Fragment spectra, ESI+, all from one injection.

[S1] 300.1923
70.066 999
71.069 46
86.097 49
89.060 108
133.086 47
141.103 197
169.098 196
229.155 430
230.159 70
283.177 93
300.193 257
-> Tentatively Ala-Pro-Ile, CCC(C)C(NC(=O)C1CCCN1C(=O)C(C)N)C(=O)O or a related isomer (C14H25N3O4, [M+H]+). Confidence 0.53. tR 5.7 min.
Structure candidates for C14H25N3O4 [M+H]+, most likely first: Ala-Pro-Ile, CCC(C)C(NC(=O)C1CCCN1C(=O)C(C)N)C(=O)O (0.48); Ala-Pro-Leu, CC(C)CC(NC(=O)C1CCCN1C(=O)C(C)N)C(=O)O (0.12); other (0.40)
Annotated peaks: 300.193: precursor; 229.155: C11H21N2O3+; 169.098: C8H13N2O2+; 141.103: C7H13N2O+; 86.097: C5H12N+; 70.066: C4H8N+

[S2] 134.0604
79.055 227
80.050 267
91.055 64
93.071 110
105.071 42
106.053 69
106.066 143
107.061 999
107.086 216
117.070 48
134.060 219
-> Ion formula C8H8NO+; adduct and structure open. Much of the strong signal is not assigned to this ion. tR 5.7 min.

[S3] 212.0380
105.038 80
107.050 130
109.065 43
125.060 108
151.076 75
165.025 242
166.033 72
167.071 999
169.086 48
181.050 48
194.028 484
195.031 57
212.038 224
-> Tentative composition C9H10NO3S+. This spectrum alone may not be enough to confirm it. tR 5.8 min.

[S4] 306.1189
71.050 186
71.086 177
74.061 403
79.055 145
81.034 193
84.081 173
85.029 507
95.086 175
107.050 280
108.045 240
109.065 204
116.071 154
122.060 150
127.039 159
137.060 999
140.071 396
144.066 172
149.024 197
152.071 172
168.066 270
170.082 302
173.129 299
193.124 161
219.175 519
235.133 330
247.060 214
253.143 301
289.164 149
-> Likely formula C12H19NO8 ([M+H]+, ion C12H20NO8+). Confidence 0.78. tR 5.8 min.
Structure candidates for C12H19NO8 [M+H]+, most likely first: N#CC1(OC2OC(CO)C(O)C(O)C2O)CCC(O)C1O (0.10); other (0.90)
Annotated peaks: 170.082: C8H12NO3+; 168.066: C8H10NO3+; 152.071: C8H10NO2+; 149.024: C8H5O3+; 144.066: C6H10NO3+; 140.071: C7H10NO2+; 137.060: C8H9O2+; 127.039: C6H7O3+; 122.060: C7H8NO+; 116.071: C5H10NO2+; 109.065: C7H9O+; 108.045: C6H6NO+; 107.050: C7H7O+; 95.086: C7H11+; 85.029: C4H5O2+; 84.081: C5H10N+; 81.034: C5H5O+; 79.055: C6H7+; 74.061: C3H8NO+; 71.086: C5H11+; 71.050: C4H7O+

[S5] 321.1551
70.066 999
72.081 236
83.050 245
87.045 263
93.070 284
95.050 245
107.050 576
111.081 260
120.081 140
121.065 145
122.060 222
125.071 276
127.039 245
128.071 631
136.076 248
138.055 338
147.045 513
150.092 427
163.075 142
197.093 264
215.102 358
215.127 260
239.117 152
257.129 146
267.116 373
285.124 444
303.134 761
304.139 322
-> Fragments with one fitting formula: 128.071 C6H10NO2+, 127.039 C6H7O3+, 125.071 C6H9N2O+, 122.060 C7H8NO+, 121.065 C8H9O+, 120.081 C8H10N+, 111.081 C7H11O+, 107.050 C7H7O+, 95.050 C6H7O+, 93.070 C7H9+, 87.045 C4H7O2+, 83.050 C5H7O+, 72.081 C4H10N+, 70.066 C4H8N+. Often a marker: 70.066 (proline immonium); isomers are possible. No confident formula. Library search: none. tR 5.8 min.

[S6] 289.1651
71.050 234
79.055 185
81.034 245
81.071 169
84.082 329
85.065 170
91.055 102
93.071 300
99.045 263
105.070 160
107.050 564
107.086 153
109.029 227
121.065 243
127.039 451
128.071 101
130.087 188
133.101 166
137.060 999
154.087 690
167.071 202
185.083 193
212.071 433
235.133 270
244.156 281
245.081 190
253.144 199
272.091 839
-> Losses from the precursor: 2 H2O to 253.144. Fragments with one fitting formula: 154.087 C8H12NO2+, 130.087 C6H12NO2+, 128.071 C6H10NO2+, 127.039 C6H7O3+, 107.086 C8H11+, 99.045 C5H7O2+, 93.071 C7H9+, 85.065 C5H9O+, 84.082 C5H10N+, 81.071 C6H9+, 81.034 C5H5O+, 79.055 C6H7+, 71.050 C4H7O+. Often a marker: 84.082 (lysine or pipecolate immonium); isomers are possible. No confident formula. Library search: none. tR 5.8 min.

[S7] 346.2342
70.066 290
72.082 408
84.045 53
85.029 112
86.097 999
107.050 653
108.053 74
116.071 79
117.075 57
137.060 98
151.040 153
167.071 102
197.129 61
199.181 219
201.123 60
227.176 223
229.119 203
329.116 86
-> Tentatively Leu-Thr-Ile, CCC(C)C(NC(=O)C(NC(=O)C(N)CC(C)C)C(C)O)C(=O)O or a related isomer (C16H31N3O5, [M+H]+). Likely class: Polypeptides. Confidence 0.51. tR 5.7 min.
Annotated peaks: 229.119: C10H17N2O4+; 227.176: C12H23N2O2+; 199.181: C11H23N2O+; 197.129: C10H17N2O2+; 167.071: C9H11O3+; 151.040: C8H7O3+; 137.060: C8H9O2+; 116.071: C5H10NO2+; 107.050: C7H7O+; 86.097: C5H12N+; 85.029: C4H5O2+; 84.045: C4H6NO+; 72.082: C4H10N+; 70.066: C4H8N+

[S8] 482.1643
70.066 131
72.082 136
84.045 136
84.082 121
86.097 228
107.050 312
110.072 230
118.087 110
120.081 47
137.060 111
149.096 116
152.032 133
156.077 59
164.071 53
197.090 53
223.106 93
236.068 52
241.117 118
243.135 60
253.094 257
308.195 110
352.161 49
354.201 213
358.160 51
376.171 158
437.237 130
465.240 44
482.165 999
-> Fragments with one fitting formula: 156.077 C6H10N3O2+, 120.081 C8H10N+, 118.087 C5H12NO2+, 110.072 C5H8N3+, 107.050 C7H7O+, 86.097 C5H12N+, 84.082 C5H10N+, 84.045 C4H6NO+, 72.082 C4H10N+, 70.066 C4H8N+. Often a marker: 110.072 (histidine immonium), 86.097 (leucine or isoleucine immonium), 84.082 (lysine or pipecolate immonium); isomers are possible. No confident formula. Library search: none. tR 5.8 min.

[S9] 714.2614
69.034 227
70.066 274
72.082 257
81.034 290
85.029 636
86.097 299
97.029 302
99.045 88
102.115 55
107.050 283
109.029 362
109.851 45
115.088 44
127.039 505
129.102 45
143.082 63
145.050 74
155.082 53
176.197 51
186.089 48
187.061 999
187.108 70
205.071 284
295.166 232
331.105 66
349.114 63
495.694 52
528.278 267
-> Tentative composition C28H45KN5O14+. This ion alone may not settle the call. Confidence 0.69. tR 5.7 min.
Annotated peaks: 528.278: C21H42N3O12+; 295.166: C15H23N2O4+; 187.108: C8H15N2O3+; 186.089: C7H12N3O3+; 155.082: C7H11N2O2+; 143.082: C6H11N2O2+; 129.102: C6H13N2O+; 115.088: C5H11N2O+; 109.029: C6H5O2+; 107.050: C7H7O+; 99.045: C5H7O2+; 97.029: C5H5O2+; 86.097: C5H12N+; 85.029: C4H5O2+; 81.034: C5H5O+; 72.082: C4H10N+; 70.066: C4H8N+; 69.034: C4H5O+

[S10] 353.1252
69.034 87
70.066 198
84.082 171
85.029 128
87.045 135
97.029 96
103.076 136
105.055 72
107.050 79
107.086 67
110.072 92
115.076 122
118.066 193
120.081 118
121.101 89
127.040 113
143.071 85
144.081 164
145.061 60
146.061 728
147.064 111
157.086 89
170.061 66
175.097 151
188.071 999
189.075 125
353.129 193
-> Tentative formulas, best first: C18H17N4O4+ (92% of fragment height). If right, neutral C18H16N4O4, [M+H]+. If C18H17N4O4+: peaks explained: 188.071 C11H10NO2+, 170.061 C11H8NO+, 146.061 C9H8NO+, 145.061 C5H9N2O3+, 144.081 C10H10N+, 143.071 C7H11O3+, 127.040 C6H7O3+, 120.081 C8H10N+, 118.066 C8H8N+, 115.076 C6H11O2+, 110.072 C5H8N3+, 107.086 C8H11+, 107.050 C7H7O+, 105.055 C4H9O3+, 97.029 C5H5O2+, 87.045 C4H7O2+, 85.029 C4H5O2+, 84.082 C5H10N+, 70.066 C4H8N+, 69.034 C4H5O+. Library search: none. tR 5.8 min.

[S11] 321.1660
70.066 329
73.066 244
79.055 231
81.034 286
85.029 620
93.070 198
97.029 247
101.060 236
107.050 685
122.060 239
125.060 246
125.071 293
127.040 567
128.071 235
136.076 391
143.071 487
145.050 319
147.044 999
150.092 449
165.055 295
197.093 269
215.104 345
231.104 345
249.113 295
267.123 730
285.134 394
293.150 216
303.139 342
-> Fragments with one fitting formula: 145.050 C6H9O4+, 143.071 C7H11O3+, 128.071 C6H10NO2+, 127.040 C6H7O3+, 125.060 C7H9O2+, 107.050 C7H7O+, 101.060 C5H9O2+, 97.029 C5H5O2+, 93.070 C7H9+, 85.029 C4H5O2+, 81.034 C5H5O+, 79.055 C6H7+, 73.066 C4H9O+, 70.066 C4H8N+. Often a marker: 70.066 (proline immonium); isomers are possible. No confident formula. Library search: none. tR 5.8 min.

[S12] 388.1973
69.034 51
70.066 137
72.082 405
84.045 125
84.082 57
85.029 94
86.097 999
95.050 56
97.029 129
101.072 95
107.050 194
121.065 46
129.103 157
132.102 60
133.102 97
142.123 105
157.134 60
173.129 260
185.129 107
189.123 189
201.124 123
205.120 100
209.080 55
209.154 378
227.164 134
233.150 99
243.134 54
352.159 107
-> Tentative composition C18H30NO8+. Confidence 0.79. tR 5.8 min.
Annotated peaks: 209.154: C13H21O2+; 133.102: C10H13+; 121.065: C8H9O+; 107.050: C7H7O+; 97.029: C5H5O2+; 95.050: C6H7O+; 85.029: C4H5O2+; 69.034: C4H5O+

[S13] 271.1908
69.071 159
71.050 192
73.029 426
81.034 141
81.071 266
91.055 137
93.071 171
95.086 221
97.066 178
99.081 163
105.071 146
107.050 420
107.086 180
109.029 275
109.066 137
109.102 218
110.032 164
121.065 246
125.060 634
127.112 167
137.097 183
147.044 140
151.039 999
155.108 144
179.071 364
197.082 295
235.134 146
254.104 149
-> Likely formula C15H26O4 ([M+H]+, ion C15H27O4+). Confidence 0.85. tR 5.8 min.
Annotated peaks: 155.108: C9H15O2+; 137.097: C9H13O+; 127.112: C8H15O+; 125.060: C7H9O2+; 121.065: C8H9O+; 109.102: C8H13+; 109.066: C7H9O+; 109.029: C6H5O2+; 107.086: C8H11+; 107.050: C7H7O+; 105.071: C8H9+; 99.081: C6H11O+; 97.066: C6H9O+; 95.086: C7H11+; 93.071: C7H9+; 91.055: C7H7+; 81.071: C6H9+; 81.034: C5H5O+; 73.029: C3H5O2+; 71.050: C4H7O+; 69.071: C5H9+

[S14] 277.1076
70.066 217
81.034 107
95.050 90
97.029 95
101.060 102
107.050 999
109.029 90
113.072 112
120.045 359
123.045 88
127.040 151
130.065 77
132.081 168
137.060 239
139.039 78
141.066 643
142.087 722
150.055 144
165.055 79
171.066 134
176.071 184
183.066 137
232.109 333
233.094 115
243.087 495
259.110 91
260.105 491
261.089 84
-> Fragments with one fitting formula: 142.087 C7H12NO2+, 141.066 C6H9N2O2+, 132.081 C9H10N+, 130.065 C9H8N+, 127.040 C6H7O3+, 123.045 C7H7O2+, 113.072 C5H9N2O+, 109.029 C6H5O2+, 107.050 C7H7O+, 101.060 C5H9O2+, 97.029 C5H5O2+, 95.050 C6H7O+, 81.034 C5H5O+, 70.066 C4H8N+. Often a marker: 70.066 (proline immonium); isomers are possible. No confident formula. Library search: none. tR 5.9 min.

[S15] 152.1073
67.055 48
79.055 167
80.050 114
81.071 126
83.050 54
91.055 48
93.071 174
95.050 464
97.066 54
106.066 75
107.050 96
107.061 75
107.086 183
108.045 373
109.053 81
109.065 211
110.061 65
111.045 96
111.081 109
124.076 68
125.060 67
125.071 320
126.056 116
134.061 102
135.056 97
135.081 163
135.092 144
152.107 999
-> Tentative composition C9H14NO+. Confidence 0.82. tR 5.8 min.
Annotated peaks: 152.107: precursor; 135.081: C9H11O+; 124.076: C7H10NO+; 111.081: C7H11O+; 110.061: C6H8NO+; 109.065: C7H9O+; 109.053: C6H7NO+•; 108.045: C6H6NO+; 107.086: C8H11+; 107.050: C7H7O+; 106.066: C7H8N+; 97.066: C6H9O+; 95.050: C6H7O+; 93.071: C7H9+; 91.055: C7H7+; 83.050: C5H7O+; 81.071: C6H9+; 80.050: C5H6N+; 79.055: C6H7+; 67.055: C5H7+

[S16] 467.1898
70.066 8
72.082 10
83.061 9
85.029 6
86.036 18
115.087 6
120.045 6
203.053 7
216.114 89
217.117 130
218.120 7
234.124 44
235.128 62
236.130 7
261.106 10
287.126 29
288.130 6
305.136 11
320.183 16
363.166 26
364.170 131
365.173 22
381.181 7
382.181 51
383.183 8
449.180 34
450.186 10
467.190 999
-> Losses from the precursor: H2O to 449.180. Fragments with one fitting formula: 83.061 C4H7N2+, 72.082 C4H10N+, 70.066 C4H8N+. No confident formula. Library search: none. tR 5.8 min.

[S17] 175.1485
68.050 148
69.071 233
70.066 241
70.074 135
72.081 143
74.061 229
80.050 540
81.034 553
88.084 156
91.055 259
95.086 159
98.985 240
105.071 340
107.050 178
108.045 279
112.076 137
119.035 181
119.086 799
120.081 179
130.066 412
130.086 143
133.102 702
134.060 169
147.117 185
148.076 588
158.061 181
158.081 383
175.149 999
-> Losses from the precursor: C2H4 to 147.117, C3H6 to 133.102, C4H8 to 119.086. Fragments with one fitting formula: 147.117 C11H15+, 133.102 C10H13+, 119.086 C9H11+, 105.071 C8H9+, 95.086 C7H11+, 91.055 C7H7+, 69.071 C5H9+. Often a marker: 91.055 (benzyl or tropylium); isomers are possible. No confident formula. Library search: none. tR 5.8 min.

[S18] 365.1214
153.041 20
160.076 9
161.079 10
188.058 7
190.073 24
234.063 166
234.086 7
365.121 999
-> Tentative composition C16H22NaO8+. This ion alone may not settle the call. tR 5.8 min.

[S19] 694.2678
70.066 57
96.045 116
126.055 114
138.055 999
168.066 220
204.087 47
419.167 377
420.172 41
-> Fragments with one fitting formula: 138.055 C7H8NO2+, 126.055 C6H8NO2+, 96.045 C5H6NO+, 70.066 C4H8N+. No confident formula. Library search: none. tR 5.9 min.

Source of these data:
Organism: Cyrtopodium glutiniferum
Instrument: Q Exactive Plus
Preparation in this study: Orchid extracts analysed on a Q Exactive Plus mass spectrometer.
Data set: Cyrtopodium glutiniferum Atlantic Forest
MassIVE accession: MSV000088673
